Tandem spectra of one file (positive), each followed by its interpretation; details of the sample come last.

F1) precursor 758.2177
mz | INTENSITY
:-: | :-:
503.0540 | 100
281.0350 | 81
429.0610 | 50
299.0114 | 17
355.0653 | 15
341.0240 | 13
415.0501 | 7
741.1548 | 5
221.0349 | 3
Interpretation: Reads as siloxane background ion. A better scan would help confirm this. Observed at 3874 s.

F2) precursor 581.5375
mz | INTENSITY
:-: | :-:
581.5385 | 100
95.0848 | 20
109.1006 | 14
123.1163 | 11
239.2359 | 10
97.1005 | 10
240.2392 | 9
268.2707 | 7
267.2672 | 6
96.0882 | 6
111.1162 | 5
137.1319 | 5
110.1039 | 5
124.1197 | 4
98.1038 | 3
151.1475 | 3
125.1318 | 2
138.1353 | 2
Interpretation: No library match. Candidate ion formulas, none certain: C39H69N2O+ 0.09. Low-mass fragments fit 151.1475 C11H19+, 137.1319 C10H17+, 125.1318 C9H17+, 123.1163 C9H15+, 111.1162 C8H15+, 109.1006 C8H13+, 97.1005 C7H13+, 95.0848 C7H11+. Observed at 3870 s.

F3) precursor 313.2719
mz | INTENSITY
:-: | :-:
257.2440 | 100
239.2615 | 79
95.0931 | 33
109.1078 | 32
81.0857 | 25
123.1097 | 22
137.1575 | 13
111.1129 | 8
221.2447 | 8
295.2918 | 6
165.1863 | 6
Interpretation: Tentative composition C19H37O3+. A better scan would help confirm this. Observed at 3864 s.

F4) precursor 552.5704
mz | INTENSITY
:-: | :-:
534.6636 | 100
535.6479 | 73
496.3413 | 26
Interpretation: Tentative composition C36H74NO2+. A better scan would help confirm this. Observed at 3861 s.

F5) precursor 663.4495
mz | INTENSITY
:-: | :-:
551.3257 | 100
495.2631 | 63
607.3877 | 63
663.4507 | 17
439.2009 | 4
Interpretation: Likely Tris(2,4-di-tert-butylphenyl)phosphate, CC(C)(C)c1ccc(OP(=O)(Oc2ccc(C(C)(C)C)cc2C(C)(C)C)Oc2ccc(C(C)(C)C)cc2C(C)(C)C)c(C(C)(C)C)c1 or a close isomer (C42H63O4P, [M+H]+). Likely class: Organic phosphoric acids and derivatives. Observed at 3820 s.
Fragment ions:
495.2631 C30H40O4P+
551.3257 C34H48O4P+
607.3877 C38H56O4P+ (loss of C4H8)
663.4507 C42H64O4P+ (precursor)
Candidates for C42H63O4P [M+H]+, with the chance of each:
Tris(2,4-di-tert-butylphenyl)phosphate, CC(C)(C)c1ccc(OP(=O)(Oc2ccc(C(C)(C)C)cc2C(C)(C)C)Oc2ccc(C(C)(C)C)cc2C(C)(C)C)c(C(C)(C)C)c1: 0.40
tris(3,5-ditert-butylphenyl) phosphate, CC(C)(C)c1cc(OP(=O)(Oc2cc(C(C)(C)C)cc(C(C)(C)C)c2)Oc2cc(C(C)(C)C)cc(C(C)(C)C)c2)cc(C(C)(C)C)c1: 0.04
not listed: 0.56

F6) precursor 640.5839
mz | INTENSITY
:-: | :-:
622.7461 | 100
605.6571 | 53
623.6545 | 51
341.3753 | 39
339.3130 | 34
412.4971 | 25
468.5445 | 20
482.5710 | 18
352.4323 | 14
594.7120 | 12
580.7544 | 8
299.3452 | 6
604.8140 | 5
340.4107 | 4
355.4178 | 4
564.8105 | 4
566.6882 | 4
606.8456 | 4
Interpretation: Tentative composition C39H78NO5+. Some main peaks are unassigned, so the spectrum may be mixed. Observed at 3875 s.

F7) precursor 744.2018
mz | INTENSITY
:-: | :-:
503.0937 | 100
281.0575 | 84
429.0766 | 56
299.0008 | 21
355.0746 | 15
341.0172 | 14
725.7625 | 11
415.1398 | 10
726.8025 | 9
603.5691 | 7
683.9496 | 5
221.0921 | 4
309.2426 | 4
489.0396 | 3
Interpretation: Reads as siloxane background ion. A better scan would help confirm this. Observed at 3817 s.

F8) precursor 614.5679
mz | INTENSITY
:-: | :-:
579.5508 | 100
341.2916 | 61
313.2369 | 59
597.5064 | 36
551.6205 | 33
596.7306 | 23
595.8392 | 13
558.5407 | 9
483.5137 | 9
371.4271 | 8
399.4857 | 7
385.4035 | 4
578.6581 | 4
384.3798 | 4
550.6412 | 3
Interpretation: Tentative composition C37H76NO5+. Observed at 3854 s.

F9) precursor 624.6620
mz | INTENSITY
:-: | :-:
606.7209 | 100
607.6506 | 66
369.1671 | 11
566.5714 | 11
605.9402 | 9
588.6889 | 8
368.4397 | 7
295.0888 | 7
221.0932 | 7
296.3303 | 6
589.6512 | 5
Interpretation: Ion formula C41H86NO2+; adduct and structure open. A better scan would help confirm this. Observed at 3823 s.

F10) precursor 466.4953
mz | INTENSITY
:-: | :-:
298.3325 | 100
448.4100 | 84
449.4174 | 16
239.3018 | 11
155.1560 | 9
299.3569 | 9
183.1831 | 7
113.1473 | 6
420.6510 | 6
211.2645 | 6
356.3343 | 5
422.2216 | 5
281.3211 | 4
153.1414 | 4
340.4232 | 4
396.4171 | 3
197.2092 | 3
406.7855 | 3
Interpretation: Ion formula C31H64NO+; adduct and structure open. A better scan would help confirm this. Observed at 3824 s.

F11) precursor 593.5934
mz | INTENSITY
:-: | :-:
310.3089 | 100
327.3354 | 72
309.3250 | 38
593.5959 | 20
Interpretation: Likely CCCCCCCCCCCCCCCCCC(=O)NCCNC(=O)CCCCCCCCCCCCCCCCC or a close isomer (C38H76N2O2, [M+H]+). Likely class: Fatty Acyls. Observed at 3815 s.
Fragment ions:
309.3250 C20H41N2+
310.3089 C20H40NO+
327.3354 C20H43N2O+
593.5959 C38H77N2O2+ (precursor)
Candidates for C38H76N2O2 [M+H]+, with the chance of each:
CCCCCCCCCCCCCCCCCC(=O)NCCNC(=O)CCCCCCCCCCCCCCCCC: 0.74
not listed: 0.26

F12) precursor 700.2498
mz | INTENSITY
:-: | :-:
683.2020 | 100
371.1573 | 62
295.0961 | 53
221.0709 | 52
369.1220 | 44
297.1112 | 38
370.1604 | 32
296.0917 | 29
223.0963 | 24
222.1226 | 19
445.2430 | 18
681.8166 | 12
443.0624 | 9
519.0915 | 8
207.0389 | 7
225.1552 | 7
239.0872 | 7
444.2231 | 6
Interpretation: Reads as siloxane background ion. A better scan would help confirm this. Observed at 3879 s.

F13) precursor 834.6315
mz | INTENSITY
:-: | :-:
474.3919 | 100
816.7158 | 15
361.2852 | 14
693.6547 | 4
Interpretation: Ion formula C49H89NO7P+; adduct and structure open. Likely class: Glycerophospholipids. A better scan would help confirm this. Observed at 3855 s.
Fragment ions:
361.2852 C20H42O3P+
474.3919 C30H52NO3+

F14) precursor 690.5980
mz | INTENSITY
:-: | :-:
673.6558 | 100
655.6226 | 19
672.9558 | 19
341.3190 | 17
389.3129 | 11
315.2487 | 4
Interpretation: Reads as inorganic or metal-containing ion. Observed at 3861 s.

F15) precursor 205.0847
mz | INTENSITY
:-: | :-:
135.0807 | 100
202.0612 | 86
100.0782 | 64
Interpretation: Tentative composition C12H13O3+. A better scan would help confirm this. Observed at 3867 s.

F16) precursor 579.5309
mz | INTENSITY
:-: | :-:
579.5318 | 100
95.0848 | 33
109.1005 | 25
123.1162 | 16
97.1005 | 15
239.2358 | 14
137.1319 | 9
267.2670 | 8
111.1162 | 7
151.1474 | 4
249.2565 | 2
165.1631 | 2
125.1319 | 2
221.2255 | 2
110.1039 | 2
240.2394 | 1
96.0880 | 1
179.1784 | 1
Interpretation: Tentative composition C37H71O4+. Observed at 3856 s.
Fragment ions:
95.0848 C7H11+
97.1005 C7H13+
109.1005 C8H13+
111.1162 C8H15+
123.1162 C9H15+
125.1319 C9H17+
137.1319 C10H17+
151.1474 C11H19+
165.1631 C12H21+
221.2255 C16H29+
239.2358 C16H31O+
249.2565 C18H33+
267.2670 C18H35O+
579.5318 C37H71O4+ (precursor)

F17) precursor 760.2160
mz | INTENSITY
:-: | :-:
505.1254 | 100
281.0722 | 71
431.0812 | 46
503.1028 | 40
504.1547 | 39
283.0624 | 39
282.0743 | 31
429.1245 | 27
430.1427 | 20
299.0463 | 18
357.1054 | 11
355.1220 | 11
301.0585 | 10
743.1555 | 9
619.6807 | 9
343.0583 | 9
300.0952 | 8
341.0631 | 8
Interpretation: Reads as siloxane background ion. A better scan would help confirm this. Observed at 3856 s.

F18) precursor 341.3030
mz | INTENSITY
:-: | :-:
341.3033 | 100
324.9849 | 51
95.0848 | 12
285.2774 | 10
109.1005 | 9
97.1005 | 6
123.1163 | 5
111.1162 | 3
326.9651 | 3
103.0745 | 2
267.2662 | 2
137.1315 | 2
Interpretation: Ion formula C21H41O3+; adduct and structure open. Observed at 3873 s.

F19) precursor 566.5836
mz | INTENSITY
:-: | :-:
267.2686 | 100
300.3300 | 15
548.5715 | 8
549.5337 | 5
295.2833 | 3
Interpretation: Ion formula C37H76NO2+; adduct and structure open. A better scan would help confirm this. Observed at 3853 s.

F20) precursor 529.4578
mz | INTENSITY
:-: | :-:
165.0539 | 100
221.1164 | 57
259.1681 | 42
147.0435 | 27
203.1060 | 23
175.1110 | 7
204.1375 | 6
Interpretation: Tentatively CCCCCCCCCCCCCCCCCCOC(=O)C=Cc1cc(C(C)(C)C)c(O)c(C(C)(C)C)c1 or a related isomer (C35H60O3, [M+H]+). Likely class: Fatty Acyls. Observed at 3847 s.
Fragment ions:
147.0435 C9H7O2+
165.0539 C9H9O3+
175.1110 C12H15O+
203.1060 C13H15O2+
221.1164 C13H17O3+
259.1681 C17H23O2+
Candidates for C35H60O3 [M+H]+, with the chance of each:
CCCCCCCCCCCCCCCCCCOC(=O)C=Cc1cc(C(C)(C)C)c(O)c(C(C)(C)C)c1: 0.70
not listed: 0.30

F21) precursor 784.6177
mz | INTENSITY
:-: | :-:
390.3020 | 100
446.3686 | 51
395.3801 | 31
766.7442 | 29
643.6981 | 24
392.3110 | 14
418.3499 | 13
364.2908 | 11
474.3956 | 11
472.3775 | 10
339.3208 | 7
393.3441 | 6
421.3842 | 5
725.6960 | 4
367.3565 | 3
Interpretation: A weak lead: PE 40:1, C45H88NO8P, [M+H-H2O]+. Observed at 3831 s.

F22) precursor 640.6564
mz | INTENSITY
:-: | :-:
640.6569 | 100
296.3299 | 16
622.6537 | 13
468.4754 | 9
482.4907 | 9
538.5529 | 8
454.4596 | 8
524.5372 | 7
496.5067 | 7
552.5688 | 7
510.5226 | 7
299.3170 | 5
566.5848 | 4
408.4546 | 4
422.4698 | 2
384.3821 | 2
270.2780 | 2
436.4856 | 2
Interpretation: Tentative composition C41H86NO3+. Another ion of the same compound would help confirm this. Observed at 3818 s.
Fragment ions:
270.2780 C17H36NO+
296.3299 C20H42N+
384.3821 C24H50NO2+
408.4546 C28H58N+
422.4698 C29H60N+
436.4856 C30H62N+
454.4596 C29H60NO2+
468.4754 C30H62NO2+
482.4907 C31H64NO2+
496.5067 C32H66NO2+
510.5226 C33H68NO2+
524.5372 C34H70NO2+
538.5529 C35H72NO2+
552.5688 C36H74NO2+ (loss of C5H12O)
566.5848 C37H76NO2+ (loss of C4H10O)
640.6569 C41H86NO3+ (precursor)

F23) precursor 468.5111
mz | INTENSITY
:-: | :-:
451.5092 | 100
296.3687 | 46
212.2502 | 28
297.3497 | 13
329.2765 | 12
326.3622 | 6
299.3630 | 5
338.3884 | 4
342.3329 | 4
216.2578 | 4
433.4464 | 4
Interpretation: Tentative composition C31H66NO+. Observed at 3822 s.
Fragment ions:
297.3497 C21H45+

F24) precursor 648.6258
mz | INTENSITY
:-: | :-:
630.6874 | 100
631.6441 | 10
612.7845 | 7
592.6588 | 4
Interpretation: Tentative composition C42H82NO3+. Some main peaks are unassigned, so the spectrum may be mixed. Observed at 3880 s.

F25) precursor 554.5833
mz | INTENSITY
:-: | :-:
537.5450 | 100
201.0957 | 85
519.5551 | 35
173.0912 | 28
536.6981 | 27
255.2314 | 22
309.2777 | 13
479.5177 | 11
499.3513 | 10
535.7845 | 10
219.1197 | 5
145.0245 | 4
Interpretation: Tentative composition C36H76NO2+. Observed at 3828 s.

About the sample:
Species: Homo sapiens
Mass spectrometer: LTQ Orbitrap Velos
Method: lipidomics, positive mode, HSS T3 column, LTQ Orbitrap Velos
Time: 48 h
Extract: MPLEx chloroform phase (lipids)
Treatment: icMERS-CoV infection
Material: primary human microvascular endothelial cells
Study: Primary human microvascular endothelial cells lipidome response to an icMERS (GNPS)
